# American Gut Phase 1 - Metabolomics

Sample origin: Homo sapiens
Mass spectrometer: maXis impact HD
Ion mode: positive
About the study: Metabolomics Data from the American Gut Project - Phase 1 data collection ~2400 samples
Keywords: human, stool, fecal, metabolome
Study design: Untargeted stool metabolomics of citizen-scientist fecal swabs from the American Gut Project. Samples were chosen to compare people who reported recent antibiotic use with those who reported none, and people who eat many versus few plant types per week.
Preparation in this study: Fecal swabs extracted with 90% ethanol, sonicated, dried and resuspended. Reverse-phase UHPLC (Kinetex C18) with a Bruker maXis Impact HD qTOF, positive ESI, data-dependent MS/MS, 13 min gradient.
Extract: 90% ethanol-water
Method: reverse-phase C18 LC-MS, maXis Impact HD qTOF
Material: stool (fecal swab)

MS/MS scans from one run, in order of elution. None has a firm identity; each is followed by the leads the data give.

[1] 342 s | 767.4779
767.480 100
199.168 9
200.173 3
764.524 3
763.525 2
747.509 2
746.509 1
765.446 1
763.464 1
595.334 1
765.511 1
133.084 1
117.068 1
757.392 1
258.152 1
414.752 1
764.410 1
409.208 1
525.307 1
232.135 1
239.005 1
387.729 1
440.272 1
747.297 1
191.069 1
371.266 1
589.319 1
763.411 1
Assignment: Best ion formula, uncertain: C36H72NaO15+. A better scan would help confirm this.

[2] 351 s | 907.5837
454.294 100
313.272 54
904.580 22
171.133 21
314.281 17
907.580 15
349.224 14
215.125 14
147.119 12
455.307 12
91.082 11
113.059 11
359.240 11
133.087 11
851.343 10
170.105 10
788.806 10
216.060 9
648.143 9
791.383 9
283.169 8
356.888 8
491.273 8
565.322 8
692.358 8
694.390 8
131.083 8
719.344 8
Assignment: The ion is C42H89N2O14P2+. A better scan would help confirm this.
Peak formulas, by exact mass: m/z 907.580 precursor; m/z 349.224 C16H34N2O4P+; m/z 313.272 C19H37O3+; m/z 113.059 C6H9O2+

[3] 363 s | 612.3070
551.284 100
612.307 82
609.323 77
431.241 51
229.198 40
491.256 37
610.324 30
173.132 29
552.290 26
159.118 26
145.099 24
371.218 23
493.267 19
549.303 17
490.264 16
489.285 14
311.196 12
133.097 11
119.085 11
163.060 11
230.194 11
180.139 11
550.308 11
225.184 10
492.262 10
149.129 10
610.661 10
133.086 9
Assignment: Best ion formula, uncertain: C29H48NaO12+. The selected precursor is its M+1 isotope peak.

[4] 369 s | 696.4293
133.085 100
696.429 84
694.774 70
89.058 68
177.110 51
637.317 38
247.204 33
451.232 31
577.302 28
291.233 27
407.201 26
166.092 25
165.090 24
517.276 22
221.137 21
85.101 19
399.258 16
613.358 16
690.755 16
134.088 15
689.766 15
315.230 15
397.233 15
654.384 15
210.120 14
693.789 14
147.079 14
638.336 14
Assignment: Neutral losses: C3H6 to 654.384. Fragments with one fitting formula: 85.101 C6H13+.

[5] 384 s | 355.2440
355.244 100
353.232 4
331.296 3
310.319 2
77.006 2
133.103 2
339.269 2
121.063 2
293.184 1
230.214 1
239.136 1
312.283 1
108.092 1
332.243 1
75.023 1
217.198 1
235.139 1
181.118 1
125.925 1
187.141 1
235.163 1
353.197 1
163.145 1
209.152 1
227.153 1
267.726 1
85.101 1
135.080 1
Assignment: Fragments with one fitting formula: 85.101 C6H13+.

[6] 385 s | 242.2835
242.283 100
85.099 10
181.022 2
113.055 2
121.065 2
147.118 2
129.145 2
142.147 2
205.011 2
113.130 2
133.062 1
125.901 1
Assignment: Best ion formula, uncertain: C16H36N+.

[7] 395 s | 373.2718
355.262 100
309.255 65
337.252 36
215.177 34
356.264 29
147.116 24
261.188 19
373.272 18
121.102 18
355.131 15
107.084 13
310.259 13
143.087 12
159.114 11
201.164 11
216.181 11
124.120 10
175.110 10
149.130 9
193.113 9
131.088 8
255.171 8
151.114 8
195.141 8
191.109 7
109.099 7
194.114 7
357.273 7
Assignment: Best ion formula, uncertain: C24H37O3+.
Peak formulas, by exact mass: m/z 373.272 precursor; m/z 355.262 C24H35O2+; m/z 337.252 C24H33O+; m/z 309.255 C23H33+; m/z 201.164 C15H21+; m/z 147.116 C11H15+; m/z 121.102 C9H13+

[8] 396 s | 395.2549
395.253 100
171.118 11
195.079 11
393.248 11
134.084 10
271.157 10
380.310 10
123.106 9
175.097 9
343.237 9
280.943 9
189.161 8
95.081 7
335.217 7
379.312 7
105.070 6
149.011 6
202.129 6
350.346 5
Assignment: The ion is C24H36NaO3+. Another ion of the same compound would help confirm this.

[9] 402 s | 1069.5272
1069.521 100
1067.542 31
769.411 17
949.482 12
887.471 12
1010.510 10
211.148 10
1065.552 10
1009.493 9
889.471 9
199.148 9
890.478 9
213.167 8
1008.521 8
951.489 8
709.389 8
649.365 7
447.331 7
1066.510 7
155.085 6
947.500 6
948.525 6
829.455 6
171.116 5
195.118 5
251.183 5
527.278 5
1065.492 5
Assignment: Fragments with one fitting formula: 171.116 C13H15+, 155.085 C12H11+.

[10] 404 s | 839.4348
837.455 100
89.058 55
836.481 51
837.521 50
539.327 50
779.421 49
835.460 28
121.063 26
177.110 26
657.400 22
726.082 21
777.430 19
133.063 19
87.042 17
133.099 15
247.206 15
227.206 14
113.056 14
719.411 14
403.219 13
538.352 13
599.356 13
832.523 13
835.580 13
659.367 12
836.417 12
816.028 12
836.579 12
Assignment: Best ion formula, uncertain: C41H68NaO16+. A better scan would help confirm this.

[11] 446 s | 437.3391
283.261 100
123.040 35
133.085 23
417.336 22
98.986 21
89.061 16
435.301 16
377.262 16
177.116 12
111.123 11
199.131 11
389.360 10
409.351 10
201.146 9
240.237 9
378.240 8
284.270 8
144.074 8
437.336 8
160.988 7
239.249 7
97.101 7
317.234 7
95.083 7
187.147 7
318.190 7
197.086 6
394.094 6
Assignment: Best ion formula, uncertain: C30H45O2+. A better scan would help confirm this.

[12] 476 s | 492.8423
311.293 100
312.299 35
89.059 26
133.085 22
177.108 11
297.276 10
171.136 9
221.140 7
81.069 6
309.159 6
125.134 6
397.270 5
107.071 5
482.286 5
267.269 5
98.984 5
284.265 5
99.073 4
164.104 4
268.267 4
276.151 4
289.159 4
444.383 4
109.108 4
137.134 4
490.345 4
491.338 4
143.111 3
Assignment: Fragments with one fitting formula: 89.059 C4H9O2+, 81.069 C6H9+.

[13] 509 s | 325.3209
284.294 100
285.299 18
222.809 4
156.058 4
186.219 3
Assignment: Best ion formula, uncertain: C20H41N2O+. A better scan would help confirm this.
Peak formulas, by exact mass: m/z 284.294 C18H38NO+

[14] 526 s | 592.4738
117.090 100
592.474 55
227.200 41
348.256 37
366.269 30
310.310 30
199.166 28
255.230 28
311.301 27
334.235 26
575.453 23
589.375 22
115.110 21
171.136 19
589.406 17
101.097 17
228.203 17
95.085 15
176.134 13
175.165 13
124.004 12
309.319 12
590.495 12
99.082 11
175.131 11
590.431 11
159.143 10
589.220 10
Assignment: Best ion formula, uncertain: C32H66NO8+. A better scan would help confirm this.

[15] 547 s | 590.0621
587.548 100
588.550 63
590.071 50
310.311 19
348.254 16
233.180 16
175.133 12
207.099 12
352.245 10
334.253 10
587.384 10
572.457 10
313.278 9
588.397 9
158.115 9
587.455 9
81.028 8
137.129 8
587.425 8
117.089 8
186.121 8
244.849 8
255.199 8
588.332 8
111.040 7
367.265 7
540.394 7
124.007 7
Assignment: Likely inorganic or metal-containing ion. A better scan would help confirm this.

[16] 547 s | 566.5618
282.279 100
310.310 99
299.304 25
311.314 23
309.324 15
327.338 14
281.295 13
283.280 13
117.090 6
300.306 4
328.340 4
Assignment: Formula candidates: C35H72N3O2+ 0.22.

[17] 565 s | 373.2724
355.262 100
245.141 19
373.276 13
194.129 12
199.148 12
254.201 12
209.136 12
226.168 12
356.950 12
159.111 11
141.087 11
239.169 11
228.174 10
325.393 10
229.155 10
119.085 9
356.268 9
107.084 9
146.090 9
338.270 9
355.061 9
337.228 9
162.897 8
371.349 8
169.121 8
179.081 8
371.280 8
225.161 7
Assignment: Best ion formula, uncertain: C24H37O3+. Likely class: Steroids and steroid derivatives.
Peak formulas, by exact mass: m/z 373.276 precursor; m/z 355.262 C24H35O2+; m/z 254.201 C19H26+•; m/z 199.148 C15H19+; m/z 194.129 C12H18O2+•; m/z 169.121 C10H17O2+; m/z 119.085 C9H11+

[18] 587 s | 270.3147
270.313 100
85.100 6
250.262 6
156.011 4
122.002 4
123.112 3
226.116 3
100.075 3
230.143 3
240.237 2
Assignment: Best ion formula, uncertain: C18H40N+.

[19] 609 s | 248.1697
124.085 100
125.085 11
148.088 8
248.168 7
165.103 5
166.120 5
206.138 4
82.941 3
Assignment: Best ion formula, uncertain: C12H19N6+. The selected precursor is its M+1 isotope peak.
